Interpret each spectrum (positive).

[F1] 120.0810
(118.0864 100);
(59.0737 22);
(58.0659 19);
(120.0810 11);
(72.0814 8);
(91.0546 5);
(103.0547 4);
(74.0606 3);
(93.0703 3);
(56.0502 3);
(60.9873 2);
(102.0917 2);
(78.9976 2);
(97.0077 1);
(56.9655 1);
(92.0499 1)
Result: The ion is C8H10N+. Much of the strong signal is not assigned to this ion. RT 1.2 min.

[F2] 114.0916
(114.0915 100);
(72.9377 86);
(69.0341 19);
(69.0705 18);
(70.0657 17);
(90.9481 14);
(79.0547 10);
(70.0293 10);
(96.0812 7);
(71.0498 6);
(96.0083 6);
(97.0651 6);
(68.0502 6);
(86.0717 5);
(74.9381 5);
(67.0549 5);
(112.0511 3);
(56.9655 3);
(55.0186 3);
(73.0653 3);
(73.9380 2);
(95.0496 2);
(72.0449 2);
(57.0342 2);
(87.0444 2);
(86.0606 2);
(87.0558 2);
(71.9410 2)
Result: C6H12NO+; most likely C6H11NO as [M+H]+. No structure assigned. RT 1.2 min.

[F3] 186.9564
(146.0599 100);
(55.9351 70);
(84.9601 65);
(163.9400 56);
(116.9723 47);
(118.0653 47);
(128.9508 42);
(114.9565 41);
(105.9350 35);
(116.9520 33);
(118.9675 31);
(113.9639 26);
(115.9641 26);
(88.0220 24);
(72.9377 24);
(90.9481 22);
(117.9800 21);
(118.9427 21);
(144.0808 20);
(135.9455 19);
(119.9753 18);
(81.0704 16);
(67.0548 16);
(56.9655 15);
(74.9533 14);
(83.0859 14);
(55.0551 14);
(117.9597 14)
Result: Likely inorganic or metal-containing ion. (p = 0.80). RT 1.2 min.

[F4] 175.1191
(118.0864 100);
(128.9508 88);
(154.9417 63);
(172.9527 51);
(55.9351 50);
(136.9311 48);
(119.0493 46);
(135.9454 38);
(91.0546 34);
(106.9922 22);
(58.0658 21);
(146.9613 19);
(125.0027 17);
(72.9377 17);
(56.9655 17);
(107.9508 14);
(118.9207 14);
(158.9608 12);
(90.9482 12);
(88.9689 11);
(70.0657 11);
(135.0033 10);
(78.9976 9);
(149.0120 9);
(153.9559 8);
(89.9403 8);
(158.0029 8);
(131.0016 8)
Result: The ion is C6H15N4O2+. This scan alone may not settle the call. Much of the strong signal is not assigned to this ion. RT 1.2 min.

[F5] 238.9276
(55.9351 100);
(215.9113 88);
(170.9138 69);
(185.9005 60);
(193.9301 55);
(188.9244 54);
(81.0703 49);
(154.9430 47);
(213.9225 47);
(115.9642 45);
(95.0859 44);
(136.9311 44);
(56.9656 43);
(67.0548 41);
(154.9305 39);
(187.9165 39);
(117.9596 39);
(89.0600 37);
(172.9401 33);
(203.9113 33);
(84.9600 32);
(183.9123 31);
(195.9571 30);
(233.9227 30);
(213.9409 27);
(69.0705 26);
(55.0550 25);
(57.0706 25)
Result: Likely inorganic or metal-containing ion. This scan alone may not settle the call. (p = 0.78). RT 1.3 min.

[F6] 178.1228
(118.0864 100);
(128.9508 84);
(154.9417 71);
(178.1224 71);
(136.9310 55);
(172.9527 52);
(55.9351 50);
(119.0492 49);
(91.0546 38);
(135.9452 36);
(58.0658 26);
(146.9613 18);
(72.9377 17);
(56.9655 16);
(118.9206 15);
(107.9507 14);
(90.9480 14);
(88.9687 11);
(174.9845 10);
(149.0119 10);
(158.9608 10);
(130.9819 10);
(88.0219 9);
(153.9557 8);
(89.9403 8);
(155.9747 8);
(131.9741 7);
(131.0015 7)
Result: Best ion formula, uncertain: C11H16NO+. This scan alone may not settle the call. Much of the strong signal is not assigned to this ion. RT 1.3 min.

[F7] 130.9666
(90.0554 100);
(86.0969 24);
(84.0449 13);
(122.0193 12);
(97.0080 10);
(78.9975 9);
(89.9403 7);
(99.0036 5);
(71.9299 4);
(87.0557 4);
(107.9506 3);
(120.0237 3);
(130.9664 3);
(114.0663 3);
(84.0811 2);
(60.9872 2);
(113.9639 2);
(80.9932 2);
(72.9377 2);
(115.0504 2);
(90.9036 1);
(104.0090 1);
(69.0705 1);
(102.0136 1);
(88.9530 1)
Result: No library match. No formula scored well. RT 1.3 min.

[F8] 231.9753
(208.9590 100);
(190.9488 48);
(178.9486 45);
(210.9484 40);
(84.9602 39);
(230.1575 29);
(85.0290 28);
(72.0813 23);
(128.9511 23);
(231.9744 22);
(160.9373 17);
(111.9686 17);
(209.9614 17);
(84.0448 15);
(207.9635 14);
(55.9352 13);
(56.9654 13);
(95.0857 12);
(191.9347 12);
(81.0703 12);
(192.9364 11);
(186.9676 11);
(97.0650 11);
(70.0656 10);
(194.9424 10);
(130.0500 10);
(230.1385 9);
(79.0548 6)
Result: Likely inorganic or metal-containing ion. This scan alone may not settle the call. (p = 0.78). RT 1.3 min.

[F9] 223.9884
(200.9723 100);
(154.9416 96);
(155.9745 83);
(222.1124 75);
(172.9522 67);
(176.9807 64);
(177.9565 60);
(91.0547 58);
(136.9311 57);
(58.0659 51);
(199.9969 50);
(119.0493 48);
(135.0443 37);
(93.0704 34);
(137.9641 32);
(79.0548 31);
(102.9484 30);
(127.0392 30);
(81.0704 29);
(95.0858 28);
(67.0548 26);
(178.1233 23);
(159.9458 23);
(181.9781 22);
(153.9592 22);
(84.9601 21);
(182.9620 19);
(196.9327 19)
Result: Likely inorganic or metal-containing ion. This scan alone may not settle the call. (p = 0.78). RT 1.3 min.

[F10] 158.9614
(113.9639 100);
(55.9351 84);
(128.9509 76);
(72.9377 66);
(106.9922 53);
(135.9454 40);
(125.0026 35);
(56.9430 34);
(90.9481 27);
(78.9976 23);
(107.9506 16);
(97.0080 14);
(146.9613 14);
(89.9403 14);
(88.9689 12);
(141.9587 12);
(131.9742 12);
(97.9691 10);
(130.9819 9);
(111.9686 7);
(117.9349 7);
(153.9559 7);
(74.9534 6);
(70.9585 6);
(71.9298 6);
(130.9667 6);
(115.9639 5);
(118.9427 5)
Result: Likely inorganic or metal-containing ion. (p = 0.80). RT 1.3 min.

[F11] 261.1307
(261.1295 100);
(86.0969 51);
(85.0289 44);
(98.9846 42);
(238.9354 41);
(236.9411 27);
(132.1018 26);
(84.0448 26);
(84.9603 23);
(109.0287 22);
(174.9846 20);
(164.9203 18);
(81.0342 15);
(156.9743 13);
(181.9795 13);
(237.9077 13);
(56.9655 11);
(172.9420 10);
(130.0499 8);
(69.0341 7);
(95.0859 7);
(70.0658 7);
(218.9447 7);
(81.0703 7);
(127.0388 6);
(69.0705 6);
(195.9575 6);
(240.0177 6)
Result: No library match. No formula scored well. Small ions: 95.0859 C7H11+, 86.0969 C5H12N+, 84.0448 C4H6NO+, 81.0703 C6H9+, 81.0342 C5H5O+, 69.0705 C5H9+, 69.0341 C4H5O+. Commonly read as 86.0969 (leucine or isoleucine immonium), 84.0448 (glutamate or glutamine fragment), though other structures fit. RT 1.3 min.

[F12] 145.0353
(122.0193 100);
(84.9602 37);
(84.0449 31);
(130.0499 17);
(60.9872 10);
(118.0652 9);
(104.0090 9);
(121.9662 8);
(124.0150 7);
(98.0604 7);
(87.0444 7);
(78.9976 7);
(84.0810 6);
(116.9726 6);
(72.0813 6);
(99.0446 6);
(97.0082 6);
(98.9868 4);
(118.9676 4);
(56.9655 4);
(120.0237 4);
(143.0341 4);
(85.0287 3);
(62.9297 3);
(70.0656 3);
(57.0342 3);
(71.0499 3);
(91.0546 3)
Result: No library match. No formula scored well. RT 1.3 min.

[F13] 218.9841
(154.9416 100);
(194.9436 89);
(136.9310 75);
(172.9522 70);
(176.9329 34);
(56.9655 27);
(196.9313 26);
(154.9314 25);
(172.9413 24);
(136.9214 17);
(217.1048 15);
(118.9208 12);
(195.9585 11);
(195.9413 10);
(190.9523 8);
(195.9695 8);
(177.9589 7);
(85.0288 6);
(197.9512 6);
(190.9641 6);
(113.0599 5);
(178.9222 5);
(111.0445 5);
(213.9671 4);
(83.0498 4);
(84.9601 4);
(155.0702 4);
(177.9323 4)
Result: Likely inorganic or metal-containing ion. (p = 0.80). RT 1.3 min.

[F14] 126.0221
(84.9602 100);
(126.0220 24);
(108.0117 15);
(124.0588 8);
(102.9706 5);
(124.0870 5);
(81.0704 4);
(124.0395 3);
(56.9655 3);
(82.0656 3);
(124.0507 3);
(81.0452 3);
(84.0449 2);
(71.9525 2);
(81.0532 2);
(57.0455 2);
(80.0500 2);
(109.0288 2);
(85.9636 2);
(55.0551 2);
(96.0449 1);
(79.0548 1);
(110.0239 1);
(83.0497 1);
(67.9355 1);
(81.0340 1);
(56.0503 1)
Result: The ion is C2H8NO3S+. Much of the strong signal is not assigned to this ion. RT 1.3 min.

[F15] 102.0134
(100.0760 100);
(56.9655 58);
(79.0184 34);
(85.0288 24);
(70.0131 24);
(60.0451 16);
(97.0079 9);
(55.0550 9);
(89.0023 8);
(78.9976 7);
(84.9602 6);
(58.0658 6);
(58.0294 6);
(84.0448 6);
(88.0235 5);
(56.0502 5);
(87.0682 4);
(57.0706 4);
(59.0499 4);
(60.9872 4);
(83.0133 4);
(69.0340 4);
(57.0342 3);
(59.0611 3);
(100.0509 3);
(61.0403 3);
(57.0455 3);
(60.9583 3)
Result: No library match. No formula scored well. RT 1.4 min.

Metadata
Sample origin: Mus musculus
Acquired on: Q Exactive
Preparation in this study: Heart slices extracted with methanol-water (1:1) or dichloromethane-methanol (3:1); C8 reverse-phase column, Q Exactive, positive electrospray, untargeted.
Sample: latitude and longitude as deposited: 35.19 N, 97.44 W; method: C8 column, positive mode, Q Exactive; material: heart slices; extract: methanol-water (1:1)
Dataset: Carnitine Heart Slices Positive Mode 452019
